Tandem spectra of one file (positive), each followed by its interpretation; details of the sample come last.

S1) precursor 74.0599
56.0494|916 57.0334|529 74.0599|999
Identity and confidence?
C3H8NO+; most likely C3H7NO as [M+H]+. No structure assigned. Retention time: 13.4 min. Collision energy 50.
Assigned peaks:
  m/z 56.0494 C3H6N+ (loss of H2O)
  m/z 57.0334 C3H5O+ (loss of NH3)
  m/z 74.0599 precursor
Chance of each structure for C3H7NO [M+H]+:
  46% Aminoacetone, CC(=O)CN
  54% other

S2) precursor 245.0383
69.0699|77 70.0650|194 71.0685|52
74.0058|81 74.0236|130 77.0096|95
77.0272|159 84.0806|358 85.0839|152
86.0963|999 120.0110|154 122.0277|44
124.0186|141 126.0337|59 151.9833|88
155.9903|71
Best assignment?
Low-mass fragments fit 74.0236 C2H4NO2+. The spectrum may be mixed. Retention time: 13.4 min. Collision energy 50.

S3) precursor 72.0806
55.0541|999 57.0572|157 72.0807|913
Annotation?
Composition C4H10N+; not identified further. Possibly formed in the source. Retention time: 13.3 min. Collision energy 50.
Assigned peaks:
  m/z 55.0541 C4H7+ (loss of NH3)
  m/z 72.0807 precursor

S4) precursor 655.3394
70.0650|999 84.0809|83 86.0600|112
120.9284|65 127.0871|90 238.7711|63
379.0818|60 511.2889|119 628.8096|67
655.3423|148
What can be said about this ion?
Ion formula probably C28H47N8O10+. Retention time: 13.3 min. Collision energy 50.
Assigned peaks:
  m/z 70.0650 C4H8N+
  m/z 84.0809 C5H10N+
  m/z 86.0600 C4H8NO+
  m/z 127.0871 C6H11N2O+
  m/z 655.3423 precursor

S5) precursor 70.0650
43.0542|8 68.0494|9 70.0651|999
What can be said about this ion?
Composition C4H8N+; not identified further. Possibly formed in the source. Retention time: 13.4 min. Collision energy 50.

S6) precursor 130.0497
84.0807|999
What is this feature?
Ion formula probably C5H8NO3+. Much of the strong signal is not assigned to this ion. The spectrum may be mixed. Retention time: 13.4 min. Collision energy 50.

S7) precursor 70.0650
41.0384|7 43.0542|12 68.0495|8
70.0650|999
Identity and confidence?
Composition C4H8N+; not identified further. Possibly formed in the source. Retention time: 13.3 min. Collision energy 50.
Assigned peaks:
  m/z 41.0384 C3H5+ (loss of CH3N)
  m/z 43.0542 C3H7+ (loss of HCN)
  m/z 70.0650 precursor

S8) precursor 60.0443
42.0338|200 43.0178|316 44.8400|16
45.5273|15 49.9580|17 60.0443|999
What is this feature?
Composition C2H6NO+; not identified further. Possibly formed in the source. Retention time: 13.4 min. Collision energy 50.
Assigned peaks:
  m/z 42.0338 C2H4N+ (loss of H2O)
  m/z 43.0178 C2H3O+ (loss of NH3)
  m/z 60.0443 precursor

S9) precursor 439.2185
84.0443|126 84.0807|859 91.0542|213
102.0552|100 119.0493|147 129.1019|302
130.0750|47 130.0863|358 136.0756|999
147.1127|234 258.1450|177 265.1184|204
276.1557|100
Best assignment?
[M+H]+ of C20H30N4O7; probably Tyr-Glu-Lys, NCCCCC(NC(=O)C(CCC(=O)O)NC(=O)C(N)Cc1ccc(O)cc1)C(=O)O or a near isomer. Retention time: 13.4 min. Collision energy 50.
Assigned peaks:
  m/z 84.0443 C4H6NO+
  m/z 84.0807 C5H10N+
  m/z 91.0542 C7H7+
  m/z 102.0552 C4H8NO2+
  m/z 119.0493 C8H7O+
  m/z 129.1019 C6H13N2O+
  m/z 130.0863 C6H12NO2+
  m/z 136.0756 C8H10NO+
  m/z 147.1127 C6H15N2O2+
  m/z 258.1450 C11H20N3O4+
  m/z 265.1184 C13H17N2O4+
  m/z 276.1557 C11H22N3O5+
Chance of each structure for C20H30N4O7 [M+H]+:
  71% Tyr-Glu-Lys, NCCCCC(NC(=O)C(CCC(=O)O)NC(=O)C(N)Cc1ccc(O)cc1)C(=O)O
  29% other

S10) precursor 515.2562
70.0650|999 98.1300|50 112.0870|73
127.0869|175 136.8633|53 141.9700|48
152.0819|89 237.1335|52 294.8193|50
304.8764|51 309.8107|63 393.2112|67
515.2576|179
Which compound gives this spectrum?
Low-mass fragments fit 152.0819 C7H10N3O+, 127.0869 C6H11N2O+, 112.0870 C5H10N3+, 70.0650 C4H8N+. Retention time: 13.4 min. Collision energy 50.

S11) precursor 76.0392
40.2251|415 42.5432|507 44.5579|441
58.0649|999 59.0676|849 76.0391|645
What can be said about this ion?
Ion formula probably C2H6NO2+. Much of the strong signal is not assigned to this ion. Retention time: 13.4 min. Collision energy 50.

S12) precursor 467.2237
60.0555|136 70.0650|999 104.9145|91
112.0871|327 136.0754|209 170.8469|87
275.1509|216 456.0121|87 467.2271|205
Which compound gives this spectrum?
[M+H]+ of C20H30N6O7; a weak lead is Arg-Tyr-Glu, NC(N)=NCCCC(N)C(=O)NC(Cc1ccc(O)cc1)C(=O)NC(CCC(=O)O)C(=O)O or something close to it. Retention time: 13.4 min. Collision energy 50.
Assigned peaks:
  m/z 70.0650 C4H8N+
  m/z 112.0871 C5H10N3+
  m/z 136.0754 C8H10NO+
  m/z 275.1509 C14H19N4O2+
  m/z 467.2271 precursor
Chance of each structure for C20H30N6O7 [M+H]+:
  30% Arg-Tyr-Glu, NC(N)=NCCCC(N)C(=O)NC(Cc1ccc(O)cc1)C(=O)NC(CCC(=O)O)C(=O)O
  70% other

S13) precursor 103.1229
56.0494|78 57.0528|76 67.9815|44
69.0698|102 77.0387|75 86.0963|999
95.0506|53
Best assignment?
[M+H]+ of C5H14N2, probably Cadaverine, NCCCCCN. Retention time: 13.4 min. Collision energy 50.
Assigned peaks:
  m/z 56.0494 C3H6N+ (loss of C2H9N)
  m/z 86.0963 C5H12N+ (loss of NH3)
Chance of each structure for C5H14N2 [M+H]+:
  85% Cadaverine, NCCCCCN
  15% other

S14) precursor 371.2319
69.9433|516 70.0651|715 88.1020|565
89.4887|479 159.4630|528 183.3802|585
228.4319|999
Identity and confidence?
Ion formula probably C22H31N2O3+. A better scan would help confirm this. Much of the strong signal is not assigned to this ion. Retention time: 13.4 min. Collision energy 50.

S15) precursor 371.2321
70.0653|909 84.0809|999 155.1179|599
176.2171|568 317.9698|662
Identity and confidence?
Ion formula probably C22H31N2O3+. A better scan would help confirm this. Retention time: 13.3 min. Collision energy 50.
Assigned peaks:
  m/z 70.0653 C4H8N+
  m/z 84.0809 C5H10N+
  m/z 155.1179 C8H15N2O+

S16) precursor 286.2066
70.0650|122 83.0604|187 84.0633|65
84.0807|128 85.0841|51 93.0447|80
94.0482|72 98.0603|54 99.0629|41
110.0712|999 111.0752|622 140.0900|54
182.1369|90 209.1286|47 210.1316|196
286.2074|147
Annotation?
Low-mass fragments fit 110.0712 C5H8N3+, 84.0807 C5H10N+, 83.0604 C4H7N2+, 70.0650 C4H8N+. The spectrum may be mixed. Retention time: 13.4 min. Collision energy 50.

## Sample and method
Organism or sample type: Escherichia coli
Instrument: Thermo Orbitrap Exploris 240
This injection: time: 0 h; strain: clinical isolate; material: culture supernatant; treatment: untreated growth control
Title: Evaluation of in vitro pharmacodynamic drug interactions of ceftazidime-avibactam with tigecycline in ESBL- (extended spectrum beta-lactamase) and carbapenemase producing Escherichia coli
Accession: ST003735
